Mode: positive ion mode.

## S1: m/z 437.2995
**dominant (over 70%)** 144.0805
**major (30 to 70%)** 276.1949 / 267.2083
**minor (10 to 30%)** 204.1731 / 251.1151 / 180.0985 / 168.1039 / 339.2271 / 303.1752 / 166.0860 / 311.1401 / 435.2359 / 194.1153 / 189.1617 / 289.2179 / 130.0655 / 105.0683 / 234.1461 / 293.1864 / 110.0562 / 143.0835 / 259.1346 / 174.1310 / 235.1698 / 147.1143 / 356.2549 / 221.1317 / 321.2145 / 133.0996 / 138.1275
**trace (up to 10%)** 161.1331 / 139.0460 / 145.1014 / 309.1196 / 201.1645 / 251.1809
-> C24H41N2O5+; most likely C24H40N2O5 as [M+H]+. No structure assigned. This scan alone may not settle the call. Retention 7.2 min.
Annotated peaks: 105.0683 C8H9+; 130.0655 C9H8N+; 133.0996 C10H13+; 138.1275 C9H16N+; 144.0805 C10H10N+; 145.1014 C11H13+; 161.1331 C12H17+; 166.0860 C9H12NO2+; 189.1617 C14H21+; 201.1645 C15H21+; 204.1731 C14H22N+; 221.1317 C17H17+; 235.1698 C15H23O2+; 267.2083 C15H27N2O2+ loss of C9H14O3; 276.1949 C17H26NO2+ loss of C7H15NO3; 289.2179 C19H29O2+ loss of C5H12N2O3; 293.1864 C16H25N2O3+ loss of C8H16O2; 321.2145 C18H29N2O3+ loss of C6H12O2; 339.2271 C18H31N2O4+ loss of C6H10O

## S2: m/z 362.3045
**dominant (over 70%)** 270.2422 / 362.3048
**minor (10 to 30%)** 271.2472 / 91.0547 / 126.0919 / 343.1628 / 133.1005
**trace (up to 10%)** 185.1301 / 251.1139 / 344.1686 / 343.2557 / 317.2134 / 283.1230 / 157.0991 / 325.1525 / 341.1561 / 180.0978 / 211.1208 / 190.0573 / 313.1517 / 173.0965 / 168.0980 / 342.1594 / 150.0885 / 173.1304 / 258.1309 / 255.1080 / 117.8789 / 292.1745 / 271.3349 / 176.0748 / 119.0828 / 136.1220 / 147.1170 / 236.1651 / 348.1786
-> Best ion formula, uncertain: C23H40NO2+. Retention 7.2 min.
Annotated peaks: 91.0547 C7H7+; 126.0919 C7H12NO+; 133.1005 C10H13+; 147.1170 C11H15+; 173.0965 C12H13O+ loss of C11H27NO; 236.1651 C14H22NO2+ loss of C9H18; 270.2422 C16H32NO2+ loss of C7H8; 362.3048 precursor

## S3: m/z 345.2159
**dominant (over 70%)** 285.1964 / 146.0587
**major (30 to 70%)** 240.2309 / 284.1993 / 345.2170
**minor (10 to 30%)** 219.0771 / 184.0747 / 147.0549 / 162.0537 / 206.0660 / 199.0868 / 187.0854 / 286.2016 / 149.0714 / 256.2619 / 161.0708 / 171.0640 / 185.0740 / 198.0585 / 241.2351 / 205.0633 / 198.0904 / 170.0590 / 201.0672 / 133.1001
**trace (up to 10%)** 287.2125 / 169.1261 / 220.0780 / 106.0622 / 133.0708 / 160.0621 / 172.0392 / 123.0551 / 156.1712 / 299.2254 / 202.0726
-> C20H29N2O3+; most likely C20H28N2O3 as [M+H]+. No structure assigned. This scan alone may not settle the call. Retention 7.2 min.
Annotated peaks: 123.0551 C6H7N2O+; 133.1001 C10H13+; 146.0587 C9H8NO+ loss of C11H21NO2; 147.0549 C8H7N2O+ loss of C12H22O2; 149.0714 C8H9N2O+ loss of C12H20O2; 161.0708 C9H9N2O+ loss of C11H20O2; 162.0537 C9H8NO2+ loss of C11H21NO; 170.0590 C11H8NO+ loss of C9H21NO2; 172.0392 C10H6NO2+ loss of C10H23NO; 184.0747 C12H10NO+ loss of C8H19NO2; 187.0854 C11H11N2O+ loss of C9H18O2; 198.0904 C13H12NO+ loss of C7H17NO2; 199.0868 C12H11N2O+ loss of C8H18O2; 201.0672 C11H9N2O2+ loss of C9H20O; 219.0771 C11H11N2O3+ loss of C9H18; 284.1993 C19H26NO+ loss of CH3NO2; 285.1964 C18H25N2O+ loss of C2H4O2; 287.2125 C18H27N2O+ loss of C2H2O2; 345.2170 precursor

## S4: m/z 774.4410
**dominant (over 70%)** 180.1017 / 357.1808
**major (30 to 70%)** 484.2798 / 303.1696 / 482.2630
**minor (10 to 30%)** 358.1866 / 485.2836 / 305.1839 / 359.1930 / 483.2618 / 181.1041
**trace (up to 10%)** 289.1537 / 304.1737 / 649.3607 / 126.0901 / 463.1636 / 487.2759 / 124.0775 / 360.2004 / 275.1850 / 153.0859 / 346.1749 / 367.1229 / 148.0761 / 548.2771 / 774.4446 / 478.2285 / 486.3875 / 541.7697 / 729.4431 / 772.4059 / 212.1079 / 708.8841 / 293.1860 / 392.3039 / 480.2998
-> Best ion formula, uncertain: C43H60N5O8+. Retention 7.3 min.
Annotated peaks: 126.0901 C7H12NO+; 148.0761 C9H10NO+; 153.0859 C4H13N2O4+; 212.1079 C14H14NO+; 289.1537 C16H21N2O3+; 293.1860 C16H25N2O3+; 303.1696 C17H23N2O3+; 346.1749 C18H24N3O4+; 357.1808 C20H25N2O4+; 463.1636 C24H23N4O6+; 548.2771 C31H38N3O6+; 774.4446 precursor

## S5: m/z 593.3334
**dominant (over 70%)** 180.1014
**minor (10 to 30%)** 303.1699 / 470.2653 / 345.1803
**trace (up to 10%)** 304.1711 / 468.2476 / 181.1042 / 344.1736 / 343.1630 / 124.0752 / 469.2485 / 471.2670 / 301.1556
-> Tentatively Urobilinogen, CCC1=C(C)C(Cc2[nH]c(Cc3[nH]c(CC4NC(=O)C(C)=C4CC)c(C)c3CCC(=O)O)c(CCC(=O)O)c2C)NC1=O (C33H44N4O6, [M+H]+). Retention 7.3 min.
Annotated peaks: 303.1699 C17H23N2O3+; 344.1736 C22H22N3O+; 345.1803 C19H25N2O4+; 468.2476 C26H34N3O5+ loss of C7H11NO
Candidates for C33H44N4O6 [M+H]+, with the chance of each: Urobilinogen, CCC1=C(C)C(Cc2[nH]c(Cc3[nH]c(CC4NC(=O)C(C)=C4CC)c(C)c3CCC(=O)O)c(CCC(=O)O)c2C)NC1=O: 63%; CCC1=C(C)C(Cc2[nH]c(Cc3[nH]c(CC4NC(=O)C(CC)=C4C)c(C)c3CCC(=O)O)c(CCC(=O)O)c2C)NC1=O: 6%; none of these: 31%

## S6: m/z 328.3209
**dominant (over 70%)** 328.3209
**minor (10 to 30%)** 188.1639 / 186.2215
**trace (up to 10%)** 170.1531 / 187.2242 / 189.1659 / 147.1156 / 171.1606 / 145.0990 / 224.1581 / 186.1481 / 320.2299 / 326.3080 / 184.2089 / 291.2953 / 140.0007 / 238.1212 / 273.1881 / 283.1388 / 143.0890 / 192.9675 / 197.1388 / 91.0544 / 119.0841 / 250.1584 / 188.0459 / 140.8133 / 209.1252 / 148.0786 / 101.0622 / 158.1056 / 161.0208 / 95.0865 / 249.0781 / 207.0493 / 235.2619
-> Ranked ion formulas (unconfirmed): C20H42NO2+, score 0.78. Top candidate: [M+H]+ of C20H41NO2. Assuming C20H42NO2+: peaks explained: 188.1639 C10H22NO2+, 186.2215 C12H28N+, 186.1481 C10H20NO2+, 170.1531 C10H20NO+, 147.1156 C11H15+, 119.0841 C9H11+, 91.0544 C7H7+. Retention 7.4 min.

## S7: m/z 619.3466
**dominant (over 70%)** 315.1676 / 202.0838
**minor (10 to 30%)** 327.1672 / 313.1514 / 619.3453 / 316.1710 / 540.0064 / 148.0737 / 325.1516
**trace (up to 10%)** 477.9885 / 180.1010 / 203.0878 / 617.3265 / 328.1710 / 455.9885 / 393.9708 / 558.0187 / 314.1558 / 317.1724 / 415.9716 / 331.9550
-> Likely Stercobilinogen, CCC1C(=O)NC(Cc2[nH]c(Cc3[nH]c(CC4NC(=O)C(C)C4CC)c(C)c3CCC(=O)O)c(CCC(=O)O)c2C)C1C (C33H48N4O6, [M+Na]+). Retention 7.4 min.
Annotated peaks: 148.0737 C7H11NNaO+; 202.0838 C10H13NNaO2+; 619.3453 precursor
Candidates for C33H48N4O6 [M+Na]+, with the chance of each: Stercobilinogen, CCC1C(=O)NC(Cc2[nH]c(Cc3[nH]c(CC4NC(=O)C(C)C4CC)c(C)c3CCC(=O)O)c(CCC(=O)O)c2C)C1C: 71%; none of these: 29%

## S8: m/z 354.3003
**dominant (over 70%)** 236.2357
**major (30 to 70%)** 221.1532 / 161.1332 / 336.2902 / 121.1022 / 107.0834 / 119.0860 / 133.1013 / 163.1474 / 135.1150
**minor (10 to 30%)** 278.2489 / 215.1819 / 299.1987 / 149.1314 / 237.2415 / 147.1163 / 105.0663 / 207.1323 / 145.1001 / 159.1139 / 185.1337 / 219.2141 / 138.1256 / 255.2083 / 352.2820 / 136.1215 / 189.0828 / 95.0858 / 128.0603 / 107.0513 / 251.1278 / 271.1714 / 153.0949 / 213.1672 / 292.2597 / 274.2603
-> Best ion formula, uncertain: C21H40NO3+. Retention 7.4 min.

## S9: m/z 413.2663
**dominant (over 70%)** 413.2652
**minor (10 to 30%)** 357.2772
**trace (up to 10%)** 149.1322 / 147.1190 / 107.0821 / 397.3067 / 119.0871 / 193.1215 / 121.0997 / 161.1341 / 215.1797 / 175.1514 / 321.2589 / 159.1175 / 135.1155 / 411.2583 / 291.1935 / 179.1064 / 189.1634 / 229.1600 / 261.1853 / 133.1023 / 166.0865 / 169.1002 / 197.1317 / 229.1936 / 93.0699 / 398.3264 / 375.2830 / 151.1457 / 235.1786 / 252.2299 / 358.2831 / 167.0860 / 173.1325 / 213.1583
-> Best ion formula, uncertain: C24H38NaO4+. Retention 7.5 min.
Annotated peaks: 93.0699 C7H9+; 133.1023 C10H13+; 149.1322 C11H17+; 159.1175 C12H15+; 167.0860 C13H11+; 169.1002 C13H13+; 173.1325 C13H17+; 179.1064 C11H15O2+; 189.1634 C14H21+; 193.1215 C12H17O2+; 197.1317 C15H17+; 215.1797 C16H23+ loss of C8H15NaO4; 229.1600 C16H21O+ loss of C8H17NaO3; 261.1853 C17H25O2+ loss of C7H13NaO2; 321.2589 C24H33+ loss of H5NaO4
Candidates for C24H38O4 [M+Na]+, with the chance of each: Apocholic acid, CC(CCC(=O)O)C1CCC2=C3CCC4CC(O)CCC4(C)C3CC(O)C21C: 25%; none of these: 75%

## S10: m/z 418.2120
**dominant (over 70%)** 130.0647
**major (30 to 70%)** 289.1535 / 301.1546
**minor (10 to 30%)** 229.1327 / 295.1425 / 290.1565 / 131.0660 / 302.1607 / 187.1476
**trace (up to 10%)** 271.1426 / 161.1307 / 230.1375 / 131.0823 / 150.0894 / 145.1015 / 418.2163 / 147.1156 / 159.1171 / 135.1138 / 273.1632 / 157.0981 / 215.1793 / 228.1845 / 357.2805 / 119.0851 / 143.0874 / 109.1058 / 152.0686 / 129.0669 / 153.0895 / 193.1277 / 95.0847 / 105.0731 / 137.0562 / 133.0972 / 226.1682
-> C25H28N3O3+; most likely C25H27N3O3 as [M+H]+. No structure assigned. Retention 7.5 min.
Annotated peaks: 95.0847 C7H11+; 119.0851 C9H11+; 129.0669 C5H9N2O2+; 130.0647 C9H8N+; 131.0823 C5H11N2O2+; 133.0972 C5H13N2O2+; 135.1138 C5H15N2O2+; 145.1015 C11H13+; 147.1156 C11H15+; 157.0981 C7H13N2O2+; 159.1171 C12H15+; 161.1307 C12H17+; 187.1476 C14H19+; 215.1793 C16H23+; 229.1327 C14H17N2O+ loss of C11H11NO2; 271.1426 C16H19N2O2+ loss of C9H9NO; 273.1632 C21H21+ loss of C4H7N3O3; 289.1535 C16H21N2O3+ loss of C9H7N; 295.1425 C18H19N2O2+ loss of C7H9NO; 301.1546 C17H21N2O3+ loss of C8H7N; 418.2163 precursor

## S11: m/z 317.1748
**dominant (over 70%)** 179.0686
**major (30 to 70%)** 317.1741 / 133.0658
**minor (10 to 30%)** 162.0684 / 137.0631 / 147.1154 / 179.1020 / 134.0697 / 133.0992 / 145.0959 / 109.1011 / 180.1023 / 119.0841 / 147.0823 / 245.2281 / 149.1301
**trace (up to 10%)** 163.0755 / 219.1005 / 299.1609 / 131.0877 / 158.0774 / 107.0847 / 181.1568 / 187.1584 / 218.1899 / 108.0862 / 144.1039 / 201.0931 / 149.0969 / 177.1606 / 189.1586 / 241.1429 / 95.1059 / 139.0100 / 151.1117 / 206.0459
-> Best ion formula, uncertain: C19H25O4+. Retention 7.7 min.
Annotated peaks: 107.0847 C8H11+; 109.1011 C8H13+; 119.0841 C9H11+ loss of C10H14O4; 133.0658 C9H9O+ loss of C10H16O3; 147.1154 C11H15+ loss of C8H10O4; 149.0969 C10H13O+ loss of C9H12O3; 151.1117 C10H15O+ loss of C9H10O3; 163.0755 C10H11O2+ loss of C9H14O2; 179.0686 C10H11O3+ loss of C9H14O; 181.1568 C12H21O+ loss of C7H4O3; 219.1005 C13H15O3+ loss of C6H10O; 241.1429 C13H21O4+ loss of C6H4; 299.1609 C19H23O3+ loss of H2O; 317.1741 precursor

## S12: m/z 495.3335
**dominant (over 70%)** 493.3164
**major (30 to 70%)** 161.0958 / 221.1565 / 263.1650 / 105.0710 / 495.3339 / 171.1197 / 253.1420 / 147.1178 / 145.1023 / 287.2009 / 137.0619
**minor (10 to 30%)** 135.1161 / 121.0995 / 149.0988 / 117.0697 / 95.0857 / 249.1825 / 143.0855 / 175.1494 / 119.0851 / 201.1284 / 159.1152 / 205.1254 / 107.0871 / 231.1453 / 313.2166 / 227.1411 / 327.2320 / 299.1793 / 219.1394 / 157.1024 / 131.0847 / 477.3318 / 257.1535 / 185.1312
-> Low-mass fragments fit 143.0855 C11H11+, 117.0697 C9H9+, 95.0857 C7H11+. Retention 7.9 min.

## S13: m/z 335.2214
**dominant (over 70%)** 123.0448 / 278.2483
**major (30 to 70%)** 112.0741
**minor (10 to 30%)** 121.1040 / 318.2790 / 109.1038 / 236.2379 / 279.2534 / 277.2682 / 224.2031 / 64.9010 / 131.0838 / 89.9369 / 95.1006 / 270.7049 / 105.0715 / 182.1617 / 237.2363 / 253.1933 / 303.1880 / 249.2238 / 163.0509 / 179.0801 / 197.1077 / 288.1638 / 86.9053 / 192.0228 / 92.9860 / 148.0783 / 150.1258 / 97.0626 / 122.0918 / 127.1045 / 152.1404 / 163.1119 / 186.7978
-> Best ion formula, uncertain: C20H31O4+. Retention 7.9 min.

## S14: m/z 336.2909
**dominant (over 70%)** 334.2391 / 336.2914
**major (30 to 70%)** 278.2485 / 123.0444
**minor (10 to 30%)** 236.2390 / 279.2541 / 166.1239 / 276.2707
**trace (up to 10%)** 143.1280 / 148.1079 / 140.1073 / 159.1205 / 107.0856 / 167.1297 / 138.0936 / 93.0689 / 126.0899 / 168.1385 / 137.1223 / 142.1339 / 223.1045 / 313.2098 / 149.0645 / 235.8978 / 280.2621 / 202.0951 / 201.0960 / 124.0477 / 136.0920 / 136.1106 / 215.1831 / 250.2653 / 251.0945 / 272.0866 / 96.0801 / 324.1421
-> Best ion formula, uncertain: C21H38NO2+. Retention 7.9 min.
Annotated peaks: 93.0689 C7H9+; 96.0801 C6H10N+; 107.0856 C8H11+; 123.0444 C7H7O2+; 126.0899 C7H12NO+; 136.1106 C9H14N+; 140.1073 C8H14NO+ loss of C13H24O; 166.1239 C10H16NO+ loss of C11H22O; 168.1385 C10H18NO+ loss of C11H20O; 236.2390 C16H30N+ loss of C5H8O2; 278.2485 C18H32NO+ loss of C3H6O; 280.2621 C18H34NO+ loss of C3H4O; 336.2914 precursor

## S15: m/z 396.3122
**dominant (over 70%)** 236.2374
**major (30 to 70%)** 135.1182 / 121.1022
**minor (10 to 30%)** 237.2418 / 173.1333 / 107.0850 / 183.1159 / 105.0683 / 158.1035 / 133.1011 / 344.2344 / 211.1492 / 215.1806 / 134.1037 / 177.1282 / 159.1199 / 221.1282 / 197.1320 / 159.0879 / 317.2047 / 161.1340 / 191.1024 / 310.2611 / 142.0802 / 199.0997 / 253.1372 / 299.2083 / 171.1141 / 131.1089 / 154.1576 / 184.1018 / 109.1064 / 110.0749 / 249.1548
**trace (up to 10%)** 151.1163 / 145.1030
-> Best ion formula, uncertain: C23H42NO4+. Retention 7.9 min.
Annotated peaks: 105.0683 C8H9+; 107.0850 C8H11+; 121.1022 C9H13+; 133.1011 C10H13+; 154.1576 C10H20N+; 173.1333 C13H17+; 177.1282 C12H17O+; 183.1159 C14H15+; 197.1320 C15H17+ loss of C8H25NO4; 211.1492 C16H19+ loss of C7H23NO4; 215.1806 C16H23+ loss of C7H19NO4; 236.2374 C16H30N+ loss of C7H12O4

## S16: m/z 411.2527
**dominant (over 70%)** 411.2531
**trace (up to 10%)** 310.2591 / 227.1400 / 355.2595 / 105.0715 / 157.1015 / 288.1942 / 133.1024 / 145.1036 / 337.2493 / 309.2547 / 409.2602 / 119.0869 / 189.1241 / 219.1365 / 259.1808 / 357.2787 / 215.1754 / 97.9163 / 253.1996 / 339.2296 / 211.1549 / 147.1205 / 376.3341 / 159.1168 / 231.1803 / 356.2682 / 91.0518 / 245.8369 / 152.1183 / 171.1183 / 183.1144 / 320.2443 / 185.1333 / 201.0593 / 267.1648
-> Best ion formula, uncertain: C24H36NaO4+. This scan alone may not settle the call. Retention 8.0 min.

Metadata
Listed for the study as a whole: Homo sapiens, Rattus norvegicus
Instrument: maXis
Preparation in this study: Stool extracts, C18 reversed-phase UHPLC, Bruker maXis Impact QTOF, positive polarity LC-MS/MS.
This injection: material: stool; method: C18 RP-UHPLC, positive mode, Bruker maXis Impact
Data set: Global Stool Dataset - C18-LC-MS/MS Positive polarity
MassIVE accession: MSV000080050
